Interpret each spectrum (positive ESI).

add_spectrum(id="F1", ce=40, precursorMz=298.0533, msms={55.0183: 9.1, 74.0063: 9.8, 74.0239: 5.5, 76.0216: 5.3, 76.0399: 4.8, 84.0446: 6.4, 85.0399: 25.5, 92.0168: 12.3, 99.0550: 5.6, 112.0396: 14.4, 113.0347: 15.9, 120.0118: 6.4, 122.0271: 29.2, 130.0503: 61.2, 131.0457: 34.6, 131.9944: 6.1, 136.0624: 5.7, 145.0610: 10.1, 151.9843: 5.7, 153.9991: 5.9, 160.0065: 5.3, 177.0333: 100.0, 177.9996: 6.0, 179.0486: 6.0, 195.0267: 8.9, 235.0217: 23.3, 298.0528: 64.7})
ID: Tentatively Cystinylglycine, NC(CSSCC(N)C(=O)NCC(=O)O)C(=O)O or a related isomer (C8H15N3O5S2, [M+H]+). Class: Carboxylic acids and derivatives. RT = 9.4 min.
Ranked candidates for C8H15N3O5S2 [M+H]+: Cystinylglycine, NC(CSSCC(N)C(=O)NCC(=O)O)C(=O)O (0.55) | NCC(=O)NC(CSSCC(N)C(=O)O)C(=O)O (0.04) | other (0.41)
Annotated peaks: 55.0183 = C3H3O+ | 74.0063 = C2H4NS+ | 74.0239 = C2H4NO2+ | 76.0216 = C2H6NS+ | 76.0399 = C2H6NO2+ | 84.0446 = C4H6NO+ | 85.0399 = C3H5N2O+ | 92.0168 = C2H6NOS+ | 99.0550 = C4H7N2O+ | 112.0396 = C5H6NO2+ | 113.0347 = C4H5N2O2+ | 120.0118 = C3H6NO2S+ | 122.0271 = C3H8NO2S+ | 130.0503 = C5H8NO3+ | 131.0457 = C4H7N2O3+ | 131.9944 = C4H6NS2+ | 145.0610 = C5H9N2O3+ | 151.9843 = C3H6NO2S2+ | 153.9991 = C3H8NO2S2+ | 160.0065 = C5H6NO3S+ | 177.0333 = C5H9N2O3S+ | 177.9996 = C5H8NO2S2+ | 179.0486 = C5H11N2O3S+ | 195.0267 = C5H11N2O2S2+ | 235.0217 = C7H11N2O3S2+ | 298.0528 = C8H16N3O5S2+ (precursor)

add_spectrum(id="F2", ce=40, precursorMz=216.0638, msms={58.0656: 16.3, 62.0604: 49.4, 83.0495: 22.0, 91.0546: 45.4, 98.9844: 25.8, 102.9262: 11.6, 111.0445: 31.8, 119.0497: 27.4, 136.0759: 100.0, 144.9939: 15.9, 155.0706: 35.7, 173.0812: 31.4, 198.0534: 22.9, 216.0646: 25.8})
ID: Tentative composition C5H15NO6P+. The call may need more than this one scan. RT = 9.3 min.
Ranked candidates for C5H14NO6P [M+H]+: glycerol-3-phosphoethanolamine, NCCOP(=O)(O)OCC(O)CO (0.47) | other (0.53)
Annotated peaks: 58.0656 = C3H8N+ | 62.0604 = C2H8NO+ | 83.0495 = C5H7O+ | 98.9844 = H4O4P+ | 198.0534 = C5H13NO5P+ | 216.0646 = C5H15NO6P+ (precursor)

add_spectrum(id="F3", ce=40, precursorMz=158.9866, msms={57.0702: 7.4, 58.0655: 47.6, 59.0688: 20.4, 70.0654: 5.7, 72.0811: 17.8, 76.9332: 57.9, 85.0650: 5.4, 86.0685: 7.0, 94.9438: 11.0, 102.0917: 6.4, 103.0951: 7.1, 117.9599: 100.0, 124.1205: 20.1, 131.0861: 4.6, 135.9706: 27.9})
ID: Likely inorganic or metal-containing ion. The spectrum may be mixed. RT = 9.3 min

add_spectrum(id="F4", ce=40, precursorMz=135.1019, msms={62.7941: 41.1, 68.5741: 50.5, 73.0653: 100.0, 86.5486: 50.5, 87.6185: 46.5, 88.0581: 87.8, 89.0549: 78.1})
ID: Likely formula C6H14O3 ([M+H]+, ion C6H15O3+). Much of the strong signal is not assigned to this ion. RT = 9.2 min

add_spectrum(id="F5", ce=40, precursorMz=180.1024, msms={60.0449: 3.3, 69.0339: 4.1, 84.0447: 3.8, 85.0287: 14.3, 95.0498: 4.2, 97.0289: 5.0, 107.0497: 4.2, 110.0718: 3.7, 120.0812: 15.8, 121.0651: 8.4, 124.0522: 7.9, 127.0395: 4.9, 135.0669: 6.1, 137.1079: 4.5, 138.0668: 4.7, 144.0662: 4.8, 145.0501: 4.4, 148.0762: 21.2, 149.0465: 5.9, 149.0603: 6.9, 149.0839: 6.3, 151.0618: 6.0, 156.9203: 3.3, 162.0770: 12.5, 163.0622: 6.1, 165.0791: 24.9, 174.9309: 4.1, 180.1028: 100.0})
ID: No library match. No confident formula. Losses from the precursor: CH4O to 148.0762, C2H4O2 to 120.0812. Small ions: 151.0618 C6H7N4O+, 138.0668 C6H8N3O+, 135.0669 C6H7N4+, 121.0651 C8H9O+, 120.0812 C8H10N+, 110.0718 C5H8N3+, 107.0497 C7H7O+, 97.0289 C5H5O2+, 95.0498 C6H7O+, 85.0287 C4H5O2+, 84.0447 C4H6NO+, 69.0339 C4H5O+, 60.0449 C2H6NO+. Commonly read as 120.0812 (phenylalanine immonium), 84.0447 (glutamate or glutamine fragment), though other structures fit. The spectrum may be mixed. RT = 9.3 min

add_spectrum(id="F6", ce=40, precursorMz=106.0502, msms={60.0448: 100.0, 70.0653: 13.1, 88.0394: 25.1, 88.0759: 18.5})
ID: Tentatively SERINE, NC(CO)C(=O)O (C3H7NO3, [M+H]+). Class: Carboxylic acids and derivatives. RT = 9.3 min.
Ranked candidates for C3H7NO3 [M+H]+: SERINE, NC(CO)C(=O)O (0.53) | other (0.47)
Annotated peaks: 60.0448 = C2H6NO+ | 88.0394 = C3H6NO2+

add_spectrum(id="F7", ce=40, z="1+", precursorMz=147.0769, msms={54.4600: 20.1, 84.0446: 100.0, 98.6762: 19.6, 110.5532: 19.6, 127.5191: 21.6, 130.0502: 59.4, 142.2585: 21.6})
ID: [M+H]+ of C5H10N2O3, probably Glutamine, NC(=O)CCC(N)C(=O)O. RT = 9.3 min.
Ranked candidates for C5H10N2O3 [M+H]+: Glutamine, NC(=O)CCC(N)C(=O)O (0.79) | other (0.21)
Annotated peaks: 84.0446 = C4H6NO+ | 130.0502 = C5H8NO3+

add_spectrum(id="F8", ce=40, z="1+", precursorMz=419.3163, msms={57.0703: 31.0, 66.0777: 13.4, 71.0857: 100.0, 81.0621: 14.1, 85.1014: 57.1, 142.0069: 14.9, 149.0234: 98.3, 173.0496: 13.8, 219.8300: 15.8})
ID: Likely formula C26H42O4 ([M+H]+, ion C26H43O4+). Class: Benzene and substituted derivatives. RT = 9.4 min.
Ranked candidates for C26H42O4 [M+H]+: Diisononyl phthalate, CC(C)CCCCCCOC(=O)c1ccccc1C(=O)OCCCCCCC(C)C (0.30) | Bis(3,5,5-trimethylhexyl) phthalate, CC(CCOC(=O)c1ccccc1C(=O)OCCC(C)CC(C)(C)C)CC(C)(C)C (0.05) | bis(2,4-dimethylheptyl) benzene-1,2-dicarboxylate, CCCC(C)CC(C)COC(=O)c1ccccc1C(=O)OCC(C)CC(C)CCC (0.03) | other (0.62)
Annotated peaks: 57.0703 = C4H9+ | 71.0857 = C5H11+ | 85.1014 = C6H13+ | 149.0234 = C8H5O3+

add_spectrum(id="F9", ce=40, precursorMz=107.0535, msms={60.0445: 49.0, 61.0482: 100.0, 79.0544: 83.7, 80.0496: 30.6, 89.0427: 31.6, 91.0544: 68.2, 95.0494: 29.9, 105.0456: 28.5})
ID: Ion formula C3H8NO3+; adduct and structure open. What was isolated is the M+1 isotope of that ion. The spectrum may be mixed. RT = 9.4 min

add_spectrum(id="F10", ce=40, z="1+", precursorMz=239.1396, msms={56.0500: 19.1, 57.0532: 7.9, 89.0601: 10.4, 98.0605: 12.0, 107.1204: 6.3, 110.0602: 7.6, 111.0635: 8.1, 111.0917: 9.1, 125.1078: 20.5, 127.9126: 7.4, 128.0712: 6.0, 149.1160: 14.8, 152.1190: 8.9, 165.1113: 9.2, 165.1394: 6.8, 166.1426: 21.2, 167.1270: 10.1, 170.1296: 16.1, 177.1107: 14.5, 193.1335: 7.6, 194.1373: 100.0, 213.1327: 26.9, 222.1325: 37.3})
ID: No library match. No confident formula. Small ions: 170.1296 C8H16N3O+, 165.1394 C10H17N2+, 128.0712 C6H10NO2+, 125.1078 C7H13N2+, 111.0917 C6H11N2+, 110.0602 C6H8NO+, 98.0605 C5H8NO+, 89.0601 C4H9O2+, 56.0500 C3H6N+. RT = 9.3 min

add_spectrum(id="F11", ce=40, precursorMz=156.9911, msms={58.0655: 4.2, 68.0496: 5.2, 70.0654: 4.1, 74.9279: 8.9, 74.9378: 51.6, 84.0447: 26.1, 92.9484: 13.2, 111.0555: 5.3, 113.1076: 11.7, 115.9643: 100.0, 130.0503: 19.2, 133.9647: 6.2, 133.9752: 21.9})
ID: Likely inorganic or metal-containing ion. RT = 9.3 min

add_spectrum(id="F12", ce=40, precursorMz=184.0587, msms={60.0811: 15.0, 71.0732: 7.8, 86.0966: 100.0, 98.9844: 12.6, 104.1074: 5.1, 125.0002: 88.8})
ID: Tentative composition C6H11NNaO4+. Another ion of the same compound would help confirm this. Much of the strong signal is not assigned to this ion. The spectrum may be mixed. RT = 9.4 min

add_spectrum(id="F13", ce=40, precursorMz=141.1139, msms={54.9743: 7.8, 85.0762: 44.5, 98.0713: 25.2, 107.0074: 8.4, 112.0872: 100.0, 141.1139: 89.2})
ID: [M+H]+ of C6H12N4; probably Methenamine, C1N2CN3CN1CN(C2)C3 or a near isomer. RT = 9.3 min.
Ranked candidates for C6H12N4 [M+H]+: Methenamine, C1N2CN3CN1CN(C2)C3 (0.40) | 1,3,5-triazatricyclo[3.3.1.03,7]nonan-7-amine, NC12CN3CN(CN1C3)C2 (0.03) | 1,2,3,4,5,6,7,8-octahydropyrazino[2,3-b]pyrazine, C1CNC2=C(N1)NCCN2 (0.03) | other (0.54)
Annotated peaks: 85.0762 = C4H9N2+ | 98.0713 = C4H8N3+ | 112.0872 = C5H10N3+ | 141.1139 = C6H13N4+ (precursor)

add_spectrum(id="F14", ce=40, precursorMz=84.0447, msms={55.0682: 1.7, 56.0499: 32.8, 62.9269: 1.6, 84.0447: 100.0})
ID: Likely formula C4H5NO ([M+H]+, ion C4H6NO+). RT = 9.3 min.
Ranked candidates for C4H5NO [M+H]+: 3-methylideneazetidin-2-one, C=C1CNC1=O (0.06) | allyl isocyanate, C=CCN=C=O (0.03) | 3-ethenylaziridin-2-one, C=CC1NC1=O (0.03) | other (0.88)
Annotated peaks: 56.0499 = C3H6N+ | 84.0447 = C4H6NO+ (precursor)

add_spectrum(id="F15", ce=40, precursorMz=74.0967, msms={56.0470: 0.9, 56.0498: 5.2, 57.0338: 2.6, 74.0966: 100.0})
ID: Ion formula C4H12N+; adduct and structure open. A better scan would help confirm this. RT = 9.3 min

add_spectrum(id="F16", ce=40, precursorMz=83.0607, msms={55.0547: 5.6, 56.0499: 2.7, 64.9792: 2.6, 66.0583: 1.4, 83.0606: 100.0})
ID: Likely formula C4H6N2 ([M+H]+, ion C4H7N2+). RT = 9.4 min

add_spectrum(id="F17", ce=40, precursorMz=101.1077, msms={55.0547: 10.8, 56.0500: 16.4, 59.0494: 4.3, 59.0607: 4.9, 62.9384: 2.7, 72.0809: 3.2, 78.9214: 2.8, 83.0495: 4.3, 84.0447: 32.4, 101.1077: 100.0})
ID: Tentative composition C5H13N2+. A better scan would help confirm this. RT = 9.3 min

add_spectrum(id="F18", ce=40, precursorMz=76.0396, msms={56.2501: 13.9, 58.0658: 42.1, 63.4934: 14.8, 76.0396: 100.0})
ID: Ion formula C2H6NO2+; adduct and structure open. A better scan would help confirm this. RT = 9.3 min

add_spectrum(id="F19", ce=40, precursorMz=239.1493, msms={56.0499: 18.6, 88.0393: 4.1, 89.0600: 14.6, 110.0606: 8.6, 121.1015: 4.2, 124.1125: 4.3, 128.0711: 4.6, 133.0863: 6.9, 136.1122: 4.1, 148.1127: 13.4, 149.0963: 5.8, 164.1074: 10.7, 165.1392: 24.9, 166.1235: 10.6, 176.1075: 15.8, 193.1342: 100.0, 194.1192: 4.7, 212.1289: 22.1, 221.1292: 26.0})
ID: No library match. No confident formula. Small ions: 166.1235 C10H16NO+, 165.1392 C10H17N2+, 164.1074 C10H14NO+, 133.0863 C6H13O3+, 110.0606 C6H8NO+, 89.0600 C4H9O2+, 56.0499 C3H6N+. The spectrum may be mixed. RT = 9.3 min

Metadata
Mass spectrometer: Thermo Q Exactive HF-X Orbitrap
Preparation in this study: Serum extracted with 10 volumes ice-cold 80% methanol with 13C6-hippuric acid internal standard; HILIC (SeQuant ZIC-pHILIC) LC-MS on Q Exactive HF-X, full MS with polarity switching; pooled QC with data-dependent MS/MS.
This injection: method: positive ion data-dependent MS/MS; run type: pooled QC; chromatography: HILIC; SeQuant ZIC- pHILIC (150 x 2.1mm,5um); material: Blood (serum)
Data set: Aromatic Microbial Metabolite Hippuric Acid Potentiates Pro-Inflammatory Responses in Macrophages through TLR-MyD88 Signaling and Lipid Remodeling - Non-targeted metabolomics of C57BL/6 mice infected with Escherichia coli
Repository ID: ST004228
